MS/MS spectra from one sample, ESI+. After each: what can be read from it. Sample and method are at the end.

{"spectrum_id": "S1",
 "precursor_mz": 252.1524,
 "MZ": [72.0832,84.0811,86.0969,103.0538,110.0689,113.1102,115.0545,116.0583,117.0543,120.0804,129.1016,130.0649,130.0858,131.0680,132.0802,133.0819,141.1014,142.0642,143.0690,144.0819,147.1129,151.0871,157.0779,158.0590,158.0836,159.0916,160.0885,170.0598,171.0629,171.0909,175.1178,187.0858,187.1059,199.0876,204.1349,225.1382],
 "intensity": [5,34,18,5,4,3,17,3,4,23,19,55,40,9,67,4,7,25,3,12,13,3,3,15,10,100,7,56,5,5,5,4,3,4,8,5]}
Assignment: Fragments with one fitting formula: 132.0802 C9H10N+, 86.0969 C5H12N+, 84.0811 C5H10N+. Commonly read as 86.0969 (leucine or isoleucine immonium), 84.0811 (lysine or pipecolate immonium), though other structures fit. Formula: undetermined. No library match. Retention time: 2.4 min.

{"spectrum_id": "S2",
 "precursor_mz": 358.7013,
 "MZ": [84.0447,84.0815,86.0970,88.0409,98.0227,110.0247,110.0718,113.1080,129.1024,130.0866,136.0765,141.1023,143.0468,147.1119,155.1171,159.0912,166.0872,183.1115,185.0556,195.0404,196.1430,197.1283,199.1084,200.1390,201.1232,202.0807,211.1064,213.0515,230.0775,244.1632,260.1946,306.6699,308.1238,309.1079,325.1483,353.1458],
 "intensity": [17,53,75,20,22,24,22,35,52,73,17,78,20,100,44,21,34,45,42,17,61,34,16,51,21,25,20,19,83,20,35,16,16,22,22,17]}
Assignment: Fragments with one fitting formula: 141.1023 C7H13N2O+, 130.0866 C6H12NO2+, 84.0447 C4H6NO+. Commonly read as 84.0447 (glutamate or glutamine fragment), though other structures fit. Formula: undetermined. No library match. Retention time: 2.4 min.

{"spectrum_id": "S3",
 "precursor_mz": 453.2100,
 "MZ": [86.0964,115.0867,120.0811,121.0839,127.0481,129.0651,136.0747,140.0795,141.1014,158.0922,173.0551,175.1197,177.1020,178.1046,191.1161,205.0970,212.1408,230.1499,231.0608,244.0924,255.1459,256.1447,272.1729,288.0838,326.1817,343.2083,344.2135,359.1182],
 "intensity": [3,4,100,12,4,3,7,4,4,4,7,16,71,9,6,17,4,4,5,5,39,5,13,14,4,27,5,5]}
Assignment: Fragments with one fitting formula: 173.0551 C6H9N2O4+. Formula: undetermined. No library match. Retention time: 2.4 min.

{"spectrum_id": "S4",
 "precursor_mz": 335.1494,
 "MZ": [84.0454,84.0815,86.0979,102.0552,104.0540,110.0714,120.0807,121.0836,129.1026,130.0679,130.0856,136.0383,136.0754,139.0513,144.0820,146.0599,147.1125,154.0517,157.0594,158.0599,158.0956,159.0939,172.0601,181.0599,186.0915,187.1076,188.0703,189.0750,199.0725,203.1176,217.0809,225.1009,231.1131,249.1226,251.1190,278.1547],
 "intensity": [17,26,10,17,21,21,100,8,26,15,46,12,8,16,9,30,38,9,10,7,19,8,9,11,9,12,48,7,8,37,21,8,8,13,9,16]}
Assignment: Fragments with one fitting formula: 147.1125 C6H15N2O2+, 110.0714 C5H8N3+, 102.0552 C4H8NO2+. Commonly read as 110.0714 (histidine immonium), though other structures fit. Formula: undetermined. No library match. Retention time: 2.4 min.

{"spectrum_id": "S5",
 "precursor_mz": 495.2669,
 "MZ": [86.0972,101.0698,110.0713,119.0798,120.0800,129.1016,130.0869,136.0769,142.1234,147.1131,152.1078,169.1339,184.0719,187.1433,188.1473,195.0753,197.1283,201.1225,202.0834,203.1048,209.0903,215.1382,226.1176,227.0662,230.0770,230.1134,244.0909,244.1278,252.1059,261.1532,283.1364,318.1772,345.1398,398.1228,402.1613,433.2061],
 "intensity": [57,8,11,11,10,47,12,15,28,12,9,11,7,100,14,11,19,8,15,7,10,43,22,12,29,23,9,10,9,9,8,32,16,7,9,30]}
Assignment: Fragments with one fitting formula: 169.1339 C9H17N2O+, 147.1131 C6H15N2O2+, 110.0713 C5H8N3+. Formula: undetermined. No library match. Retention time: 2.5 min.

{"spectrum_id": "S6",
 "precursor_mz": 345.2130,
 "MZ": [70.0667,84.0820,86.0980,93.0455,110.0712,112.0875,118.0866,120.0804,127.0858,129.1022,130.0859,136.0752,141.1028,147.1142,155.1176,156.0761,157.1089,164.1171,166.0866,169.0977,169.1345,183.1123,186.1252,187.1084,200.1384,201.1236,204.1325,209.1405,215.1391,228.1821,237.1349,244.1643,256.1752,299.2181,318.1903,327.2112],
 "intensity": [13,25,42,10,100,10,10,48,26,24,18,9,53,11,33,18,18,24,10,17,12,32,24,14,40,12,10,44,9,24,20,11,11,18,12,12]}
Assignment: Likely formula C15H28N4O5 ([M+H]+, ion C15H29N4O5+). This scan alone may not settle the call. (p = 0.90). Retention time: 2.5 min.
Chance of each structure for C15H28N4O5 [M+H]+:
Asn-Val-Leu, CC(C)CC(NC(=O)C(NC(=O)C(N)CC(N)=O)C(C)C)C(=O)O: 15%
Asn-Val-Ile, CCC(C)C(NC(=O)C(NC(=O)C(N)CC(N)=O)C(C)C)C(=O)O: 4%
something else: 81%

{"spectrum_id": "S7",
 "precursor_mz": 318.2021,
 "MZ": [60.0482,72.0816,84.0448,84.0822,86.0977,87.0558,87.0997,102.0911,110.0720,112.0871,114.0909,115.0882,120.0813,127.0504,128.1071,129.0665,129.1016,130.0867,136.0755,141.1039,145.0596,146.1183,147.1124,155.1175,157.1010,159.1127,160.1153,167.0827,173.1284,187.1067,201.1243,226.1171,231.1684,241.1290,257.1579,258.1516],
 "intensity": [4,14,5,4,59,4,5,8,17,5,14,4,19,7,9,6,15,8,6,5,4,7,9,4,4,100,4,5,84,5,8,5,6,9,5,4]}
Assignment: Tentatively Ser-Val-Leu, CC(C)CC(NC(=O)C(NC(=O)C(N)CO)C(C)C)C(=O)O or a related isomer (C14H27N3O5, [M+H]+). (p = 0.51). Retention time: 2.5 min.
Chance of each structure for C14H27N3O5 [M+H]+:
Ser-Val-Ile, CCC(C)C(NC(=O)C(NC(=O)C(N)CO)C(C)C)C(=O)O: 20%
Ser-Val-Leu, CC(C)CC(NC(=O)C(NC(=O)C(N)CO)C(C)C)C(=O)O: 15%
Ser-Leu-Val, CC(C)CC(NC(=O)C(N)CO)C(=O)NC(C(=O)O)C(C)C: 7%
something else: 58%

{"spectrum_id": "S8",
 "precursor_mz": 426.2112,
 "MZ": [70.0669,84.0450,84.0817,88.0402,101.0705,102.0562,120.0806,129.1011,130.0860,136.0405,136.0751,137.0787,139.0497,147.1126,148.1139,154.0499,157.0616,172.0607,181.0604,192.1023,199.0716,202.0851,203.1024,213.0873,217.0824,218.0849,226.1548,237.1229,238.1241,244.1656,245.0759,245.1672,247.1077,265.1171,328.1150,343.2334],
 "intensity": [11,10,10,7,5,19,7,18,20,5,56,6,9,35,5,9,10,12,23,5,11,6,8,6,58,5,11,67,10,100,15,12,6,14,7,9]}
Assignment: Fragments with one fitting formula: 147.1126 C6H15N2O2+, 139.0497 C6H7N2O2+, 130.0860 C6H12NO2+. Formula: undetermined. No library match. Retention time: 2.5 min.

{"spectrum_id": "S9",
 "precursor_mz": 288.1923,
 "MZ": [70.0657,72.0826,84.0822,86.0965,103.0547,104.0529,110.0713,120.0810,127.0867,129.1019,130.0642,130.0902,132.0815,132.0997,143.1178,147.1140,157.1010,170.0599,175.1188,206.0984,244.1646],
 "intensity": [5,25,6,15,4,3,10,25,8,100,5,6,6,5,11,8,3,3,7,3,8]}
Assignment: Likely formula C13H25N3O4 ([M+H]+, ion C13H26N3O4+). (p = 0.86). Retention time: 2.5 min.
Chance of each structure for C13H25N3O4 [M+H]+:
Gly-Val-Ile, CCC(C)C(NC(=O)C(NC(=O)CN)C(C)C)C(=O)O: 9%
Gly-Val-Leu, CC(C)CC(NC(=O)C(NC(=O)CN)C(C)C)C(=O)O: 7%
something else: 84%

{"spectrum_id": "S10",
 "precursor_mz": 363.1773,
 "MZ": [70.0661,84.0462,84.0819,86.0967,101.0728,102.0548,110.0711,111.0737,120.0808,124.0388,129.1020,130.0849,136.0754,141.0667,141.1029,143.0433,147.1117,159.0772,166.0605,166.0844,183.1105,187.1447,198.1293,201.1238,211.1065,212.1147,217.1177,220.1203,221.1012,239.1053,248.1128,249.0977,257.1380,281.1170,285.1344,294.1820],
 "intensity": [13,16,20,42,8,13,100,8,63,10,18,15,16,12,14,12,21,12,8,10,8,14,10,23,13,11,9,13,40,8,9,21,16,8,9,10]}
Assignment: Likely Thyrotropin releasing hormone, NC(=O)C1CCCN1C(=O)C(Cc1cnc[nH]1)NC(=O)C1CCC(=O)N1 or a close isomer (C16H22N6O4, [M+H]+). Likely class: Polypeptides. (p = 0.74). Retention time: 2.5 min.
Chance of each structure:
Thyrotropin releasing hormone, NC(=O)C1CCCN1C(=O)C(Cc1cnc[nH]1)NC(=O)C1CCC(=O)N1 as [M+H]+: 74%
NC(=O)CCC(N)C(=O)NC(Cc1cnc[nH]1)C(=O)N1CCCC1C(=O)O as [M+H-H2O]+: 3%
something else: 23%

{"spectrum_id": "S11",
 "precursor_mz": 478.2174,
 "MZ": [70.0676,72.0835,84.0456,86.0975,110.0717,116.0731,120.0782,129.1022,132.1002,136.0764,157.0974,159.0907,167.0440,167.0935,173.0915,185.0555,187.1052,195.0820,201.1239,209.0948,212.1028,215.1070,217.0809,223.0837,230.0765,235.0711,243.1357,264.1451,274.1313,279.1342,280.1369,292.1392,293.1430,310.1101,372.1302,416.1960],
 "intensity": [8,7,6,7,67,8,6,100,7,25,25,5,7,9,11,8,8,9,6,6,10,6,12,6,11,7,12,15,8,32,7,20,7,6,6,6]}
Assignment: Fragments with one fitting formula: 173.0915 C7H13N2O3+, 157.0974 C7H13N2O2+. Formula: undetermined. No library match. Retention time: 2.5 min.

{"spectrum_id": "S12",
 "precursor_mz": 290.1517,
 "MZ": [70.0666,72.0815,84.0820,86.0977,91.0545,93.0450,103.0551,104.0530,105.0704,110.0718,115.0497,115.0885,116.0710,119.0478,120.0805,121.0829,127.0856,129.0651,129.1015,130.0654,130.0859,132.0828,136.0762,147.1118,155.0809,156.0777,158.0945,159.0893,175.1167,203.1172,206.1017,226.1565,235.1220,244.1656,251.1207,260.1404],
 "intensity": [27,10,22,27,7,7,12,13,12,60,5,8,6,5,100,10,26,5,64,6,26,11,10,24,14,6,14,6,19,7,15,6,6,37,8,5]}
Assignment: Fragments with one fitting formula: 155.0809 C7H11N2O2+, 130.0859 C6H12NO2+, 93.0450 C5H5N2+. Formula: undetermined. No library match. Retention time: 2.5 min.

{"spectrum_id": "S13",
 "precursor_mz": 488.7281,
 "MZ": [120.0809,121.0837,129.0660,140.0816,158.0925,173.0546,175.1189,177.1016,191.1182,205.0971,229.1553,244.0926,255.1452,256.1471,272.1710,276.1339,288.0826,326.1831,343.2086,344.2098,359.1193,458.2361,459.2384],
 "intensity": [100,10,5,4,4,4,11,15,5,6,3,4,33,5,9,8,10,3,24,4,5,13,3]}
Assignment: Fragments with one fitting formula: 129.0660 C5H9N2O2+. Formula: undetermined. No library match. Retention time: 2.5 min.

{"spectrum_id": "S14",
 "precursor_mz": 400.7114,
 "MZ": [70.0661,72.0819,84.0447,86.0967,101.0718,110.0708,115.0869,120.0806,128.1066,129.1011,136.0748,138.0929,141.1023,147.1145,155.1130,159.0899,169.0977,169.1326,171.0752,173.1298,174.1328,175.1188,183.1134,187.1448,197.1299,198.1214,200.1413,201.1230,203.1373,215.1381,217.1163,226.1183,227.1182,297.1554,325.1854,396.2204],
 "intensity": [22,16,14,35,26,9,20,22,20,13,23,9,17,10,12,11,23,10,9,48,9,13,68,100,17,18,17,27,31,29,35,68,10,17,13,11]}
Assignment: Fragments with one fitting formula: 128.1066 C7H14NO+, 115.0869 C5H11N2O+, 86.0967 C5H12N+. Commonly read as 86.0967 (leucine or isoleucine immonium), though other structures fit. Formula: undetermined. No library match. Retention time: 2.5 min.

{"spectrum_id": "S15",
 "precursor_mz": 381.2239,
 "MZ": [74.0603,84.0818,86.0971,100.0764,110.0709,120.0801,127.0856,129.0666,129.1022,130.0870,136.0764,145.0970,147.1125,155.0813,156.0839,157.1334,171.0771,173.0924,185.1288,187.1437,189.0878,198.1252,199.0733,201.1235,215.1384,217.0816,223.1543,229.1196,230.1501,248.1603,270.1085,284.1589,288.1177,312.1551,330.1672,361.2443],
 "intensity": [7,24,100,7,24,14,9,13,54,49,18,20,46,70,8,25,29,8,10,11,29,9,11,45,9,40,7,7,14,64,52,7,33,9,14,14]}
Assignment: Fragments with one fitting formula: 157.1334 C8H17N2O+, 155.0813 C7H11N2O2+, 147.1125 C6H15N2O2+. Formula: undetermined. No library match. Retention time: 2.6 min.

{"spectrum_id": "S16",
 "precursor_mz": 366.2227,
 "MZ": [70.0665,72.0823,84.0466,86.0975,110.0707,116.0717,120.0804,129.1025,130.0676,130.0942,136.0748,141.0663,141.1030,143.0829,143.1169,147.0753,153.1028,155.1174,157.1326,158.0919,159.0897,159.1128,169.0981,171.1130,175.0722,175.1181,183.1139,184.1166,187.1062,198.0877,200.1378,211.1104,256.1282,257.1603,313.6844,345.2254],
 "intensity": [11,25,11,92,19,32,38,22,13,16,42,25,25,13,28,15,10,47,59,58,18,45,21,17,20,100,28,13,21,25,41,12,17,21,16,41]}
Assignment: Fragments with one fitting formula: 159.1128 C7H15N2O2+, 158.0919 C6H12N3O2+, 155.1174 C8H15N2O+. Formula: undetermined. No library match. Retention time: 2.6 min.

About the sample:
Source: Mus musculus
MS platform: impact
Sample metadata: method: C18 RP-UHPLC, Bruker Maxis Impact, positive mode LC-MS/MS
Tags: GNPS, Metabolomics, mus musculus
Repository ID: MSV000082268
